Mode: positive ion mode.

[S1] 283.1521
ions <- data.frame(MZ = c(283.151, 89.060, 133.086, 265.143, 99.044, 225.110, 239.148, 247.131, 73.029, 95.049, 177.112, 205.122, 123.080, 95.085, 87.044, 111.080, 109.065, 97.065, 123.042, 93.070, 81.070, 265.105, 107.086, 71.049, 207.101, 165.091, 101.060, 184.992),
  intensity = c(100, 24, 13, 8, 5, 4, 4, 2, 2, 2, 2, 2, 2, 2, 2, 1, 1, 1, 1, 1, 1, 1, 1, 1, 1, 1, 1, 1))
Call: Neutral losses: H2O to 265.143, 2 H2O to 247.131. Small ions: 133.086 C6H13O3+, 123.080 C8H11O+, 111.080 C7H11O+, 109.065 C7H9O+, 107.086 C8H11+, 99.044 C5H7O2+, 97.065 C6H9O+, 95.085 C7H11+, 95.049 C6H7O+, 93.070 C7H9+, 89.060 C4H9O2+, 87.044 C4H7O2+, 81.070 C6H9+, 73.029 C3H5O2+, 71.049 C4H7O+. Formula: undetermined. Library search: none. It comes off at 2.1 min.

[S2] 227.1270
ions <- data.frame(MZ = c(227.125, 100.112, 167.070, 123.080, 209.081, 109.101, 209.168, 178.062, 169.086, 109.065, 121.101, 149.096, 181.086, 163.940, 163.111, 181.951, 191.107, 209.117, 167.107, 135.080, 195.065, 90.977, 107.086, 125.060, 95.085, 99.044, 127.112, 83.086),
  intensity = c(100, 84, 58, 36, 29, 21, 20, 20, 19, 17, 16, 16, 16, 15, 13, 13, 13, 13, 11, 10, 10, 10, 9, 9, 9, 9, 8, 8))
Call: Neutral losses: H2O to 209.117, 2 H2O to 191.107, C2H6O to 181.086, CH2O2 + H2O to 163.111. Small ions: 167.107 C10H15O2+, 163.111 C11H15O+, 149.096 C10H13O+, 135.080 C9H11O+, 127.112 C8H15O+, 125.060 C7H9O2+, 123.080 C8H11O+, 121.101 C9H13+, 109.101 C8H13+, 109.065 C7H9O+, 107.086 C8H11+, 99.044 C5H7O2+, 95.085 C7H11+, 83.086 C6H11+. Formula: undetermined. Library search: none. It comes off at 2.0 min.

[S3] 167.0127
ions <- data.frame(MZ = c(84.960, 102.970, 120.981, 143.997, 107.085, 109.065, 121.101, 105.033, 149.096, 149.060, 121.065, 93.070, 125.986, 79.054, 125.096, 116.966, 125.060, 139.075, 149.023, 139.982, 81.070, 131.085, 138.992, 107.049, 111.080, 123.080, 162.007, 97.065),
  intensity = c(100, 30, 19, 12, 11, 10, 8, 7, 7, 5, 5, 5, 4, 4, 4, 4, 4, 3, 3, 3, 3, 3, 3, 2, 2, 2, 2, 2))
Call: Reads as inorganic or metal-containing ion. (p = 0.80). It comes off at 2.0 min.

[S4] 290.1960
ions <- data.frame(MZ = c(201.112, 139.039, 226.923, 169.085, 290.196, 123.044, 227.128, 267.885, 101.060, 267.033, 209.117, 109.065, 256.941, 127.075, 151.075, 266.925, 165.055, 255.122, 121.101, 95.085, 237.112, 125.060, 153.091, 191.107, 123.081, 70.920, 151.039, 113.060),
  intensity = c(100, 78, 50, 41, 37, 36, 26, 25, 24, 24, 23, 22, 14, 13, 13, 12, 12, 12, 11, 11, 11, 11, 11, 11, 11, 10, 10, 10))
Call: Tentative composition C14H28NO5+. A better scan would help confirm this. (p = 0.72). It comes off at 2.0 min.
Peak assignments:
- 290.196 C14H28NO5+ precursor
- 227.128 C12H19O4+
- 209.117 C12H17O3+
- 201.112 C10H17O4+
- 191.107 C12H15O2+
- 153.091 C9H13O2+
- 151.075 C9H11O2+
- 151.039 C8H7O3+
- 139.039 C7H7O3+
- 127.075 C7H11O2+
- 125.060 C7H9O2+
- 123.081 C8H11O+
- 123.044 C7H7O2+
- 121.101 C9H13+
- 113.060 C6H9O2+
- 109.065 C7H9O+
- 101.060 C5H9O2+
- 95.085 C7H11+

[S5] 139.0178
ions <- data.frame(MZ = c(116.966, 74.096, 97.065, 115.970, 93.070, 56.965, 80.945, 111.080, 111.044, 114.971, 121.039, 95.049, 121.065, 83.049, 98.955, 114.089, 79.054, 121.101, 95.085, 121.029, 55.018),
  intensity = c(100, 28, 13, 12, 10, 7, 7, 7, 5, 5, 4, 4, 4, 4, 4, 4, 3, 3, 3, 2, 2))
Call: Formula: undetermined. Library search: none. It comes off at 2.1 min.

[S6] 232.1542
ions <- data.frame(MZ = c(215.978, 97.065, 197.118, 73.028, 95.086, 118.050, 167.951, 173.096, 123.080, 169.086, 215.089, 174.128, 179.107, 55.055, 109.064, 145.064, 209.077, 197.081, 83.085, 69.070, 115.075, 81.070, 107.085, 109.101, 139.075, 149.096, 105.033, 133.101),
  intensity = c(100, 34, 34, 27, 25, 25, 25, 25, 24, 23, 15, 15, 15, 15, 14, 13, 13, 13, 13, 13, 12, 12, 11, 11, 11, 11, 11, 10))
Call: Ion formula C11H22NO4+; adduct and structure open. (p = 0.91). It comes off at 2.0 min.
Peak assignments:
- 197.118 C11H17O3+
- 179.107 C11H15O2+
- 169.086 C9H13O3+
- 149.096 C10H13O+
- 139.075 C8H11O2+
- 133.101 C10H13+
- 123.080 C8H11O+
- 115.075 C6H11O2+
- 109.101 C8H13+
- 109.064 C7H9O+
- 107.085 C8H11+
- 105.033 C7H5O+
- 97.065 C6H9O+
- 95.086 C7H11+
- 83.085 C6H11+
- 81.070 C6H9+
- 73.028 C3H5O2+
- 69.070 C5H9+
- 55.055 C4H7+

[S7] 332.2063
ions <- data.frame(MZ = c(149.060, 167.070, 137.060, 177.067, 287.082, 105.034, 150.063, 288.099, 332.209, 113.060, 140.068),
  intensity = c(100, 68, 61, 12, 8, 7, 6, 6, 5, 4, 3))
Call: Ion C16H30NO6+, likely [M+NH4]+ of C16H26O6; structure open. A better scan would help confirm this. (p = 0.71). It comes off at 1.9 min.
Peak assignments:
- 332.209 C16H30NO6+ precursor
- 167.070 C9H11O3+
- 149.060 C9H9O2+
- 137.060 C8H9O2+
- 105.034 C7H5O+

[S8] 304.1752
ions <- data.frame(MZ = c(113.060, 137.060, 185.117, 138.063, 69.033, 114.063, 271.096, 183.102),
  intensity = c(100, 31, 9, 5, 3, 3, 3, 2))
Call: [M+NH4]+ of C14H22O6, probably C=C(C)C(=O)OCCOCCOCCOC(=O)C(=C)C. Likely class: Carboxylic acids and derivatives. (p = 0.75). It comes off at 2.0 min.
Possible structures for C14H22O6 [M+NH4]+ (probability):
- C=C(C)C(=O)OCCOCCOCCOC(=O)C(=C)C, p=75%
- none of these, p=25%
Peak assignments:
- 185.117 C10H17O3+
- 137.060 C8H9O2+
- 113.060 C6H9O2+ (piece *CCOC(=O)C(=C)C)

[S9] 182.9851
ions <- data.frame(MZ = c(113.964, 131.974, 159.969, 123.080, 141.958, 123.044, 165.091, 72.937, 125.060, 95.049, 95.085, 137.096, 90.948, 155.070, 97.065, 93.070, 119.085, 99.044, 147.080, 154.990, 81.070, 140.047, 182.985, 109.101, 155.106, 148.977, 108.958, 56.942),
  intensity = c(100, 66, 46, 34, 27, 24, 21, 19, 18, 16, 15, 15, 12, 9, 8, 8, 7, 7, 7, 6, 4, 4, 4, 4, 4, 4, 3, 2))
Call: Probably not a sample metabolite as such: iron adduct ion, FeC5H7N2O2+. A better scan would help confirm this. (p = 0.92). It comes off at 2.0 min.

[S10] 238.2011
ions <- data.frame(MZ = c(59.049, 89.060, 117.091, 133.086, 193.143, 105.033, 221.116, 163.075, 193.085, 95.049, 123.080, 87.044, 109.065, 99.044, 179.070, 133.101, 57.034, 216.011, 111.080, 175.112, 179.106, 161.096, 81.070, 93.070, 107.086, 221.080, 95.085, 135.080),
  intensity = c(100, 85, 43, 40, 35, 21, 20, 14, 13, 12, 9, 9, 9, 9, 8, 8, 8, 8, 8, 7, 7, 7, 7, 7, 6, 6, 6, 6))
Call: Tentative composition C11H28NO4+. (p = 0.65). It comes off at 2.0 min.
Peak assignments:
- 193.143 C9H21O4+
- 123.080 C8H11O+
- 117.091 C6H13O2+
- 111.080 C7H11O+
- 109.065 C7H9O+
- 107.086 C8H11+
- 99.044 C5H7O2+
- 95.085 C7H11+
- 95.049 C6H7O+
- 93.070 C7H9+
- 89.060 C4H9O2+
- 87.044 C4H7O2+
- 81.070 C6H9+
- 59.049 C3H7O+
- 57.034 C3H5O+

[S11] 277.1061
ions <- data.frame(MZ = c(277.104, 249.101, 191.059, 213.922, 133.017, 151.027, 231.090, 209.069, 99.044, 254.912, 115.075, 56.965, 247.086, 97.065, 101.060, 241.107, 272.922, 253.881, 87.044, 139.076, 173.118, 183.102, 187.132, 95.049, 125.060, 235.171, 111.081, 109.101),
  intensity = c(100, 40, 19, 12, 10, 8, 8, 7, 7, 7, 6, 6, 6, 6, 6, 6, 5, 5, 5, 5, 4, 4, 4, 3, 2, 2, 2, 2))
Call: Small ions: 139.076 C8H11O2+, 125.060 C7H9O2+, 115.075 C6H11O2+, 111.081 C7H11O+, 109.101 C8H13+, 101.060 C5H9O2+, 99.044 C5H7O2+, 97.065 C6H9O+, 95.049 C6H7O+, 87.044 C4H7O2+. Formula: undetermined. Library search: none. It comes off at 2.0 min.

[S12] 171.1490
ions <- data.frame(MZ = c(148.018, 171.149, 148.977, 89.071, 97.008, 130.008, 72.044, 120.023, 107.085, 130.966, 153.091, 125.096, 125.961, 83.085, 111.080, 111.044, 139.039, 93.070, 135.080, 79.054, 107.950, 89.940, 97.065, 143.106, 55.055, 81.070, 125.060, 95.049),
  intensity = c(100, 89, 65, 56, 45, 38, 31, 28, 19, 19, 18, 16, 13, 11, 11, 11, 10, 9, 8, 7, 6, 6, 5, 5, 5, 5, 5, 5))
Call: Tentative composition C9H19N2O+. A better scan would help confirm this. Much of the strong signal is not assigned to this ion. It comes off at 2.1 min.

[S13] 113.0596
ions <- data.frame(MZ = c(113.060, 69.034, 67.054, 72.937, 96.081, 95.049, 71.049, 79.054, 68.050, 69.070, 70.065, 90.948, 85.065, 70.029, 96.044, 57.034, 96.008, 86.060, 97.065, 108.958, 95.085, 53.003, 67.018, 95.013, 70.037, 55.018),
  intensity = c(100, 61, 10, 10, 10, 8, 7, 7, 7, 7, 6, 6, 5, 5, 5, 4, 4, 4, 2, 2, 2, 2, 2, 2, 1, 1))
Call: Neutral losses: H2O to 95.049, C2H2O to 71.049, CO2 to 69.070, CH2O2 to 67.054. Small ions: 95.049 C6H7O+, 85.065 C5H9O+, 79.054 C6H7+, 71.049 C4H7O+, 70.029 C3H4NO+, 69.070 C5H9+, 69.034 C4H5O+, 68.050 C4H6N+, 67.054 C5H7+, 57.034 C3H5O+. Formula: undetermined. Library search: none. It comes off at 2.0 min.

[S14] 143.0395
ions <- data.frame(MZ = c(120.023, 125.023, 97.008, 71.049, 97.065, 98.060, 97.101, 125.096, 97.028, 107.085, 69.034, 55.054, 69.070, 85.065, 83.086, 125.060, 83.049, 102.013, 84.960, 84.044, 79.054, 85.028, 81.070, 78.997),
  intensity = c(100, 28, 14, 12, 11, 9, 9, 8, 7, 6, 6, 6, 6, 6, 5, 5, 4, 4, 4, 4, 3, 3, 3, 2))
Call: Small ions: 98.060 C5H8NO+, 97.065 C6H9O+, 71.049 C4H7O+, 69.070 C5H9+, 69.034 C4H5O+. Formula: undetermined. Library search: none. It comes off at 2.1 min.

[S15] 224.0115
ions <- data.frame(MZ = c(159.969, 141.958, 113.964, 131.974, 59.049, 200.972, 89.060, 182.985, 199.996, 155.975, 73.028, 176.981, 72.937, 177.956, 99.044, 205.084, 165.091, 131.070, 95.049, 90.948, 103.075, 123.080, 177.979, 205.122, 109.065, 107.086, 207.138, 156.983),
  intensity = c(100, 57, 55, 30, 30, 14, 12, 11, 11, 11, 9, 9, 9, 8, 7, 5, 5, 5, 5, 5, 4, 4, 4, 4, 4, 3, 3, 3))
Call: Probably not a sample metabolite as such: iron adduct ion, FeC7H10N3O2+. (p = 0.86). It comes off at 2.1 min.

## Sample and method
Source given for the study: built environment
Instrument: Q Exactive
Preparation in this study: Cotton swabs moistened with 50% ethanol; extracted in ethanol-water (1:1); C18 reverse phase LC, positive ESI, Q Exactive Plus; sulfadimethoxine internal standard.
Extract: 50% ethanol
Method: C18 positive ESI Q Exactive Plus
Setting: research building
Material: cloth surface swab
Surface location: floor_by_exit
Study: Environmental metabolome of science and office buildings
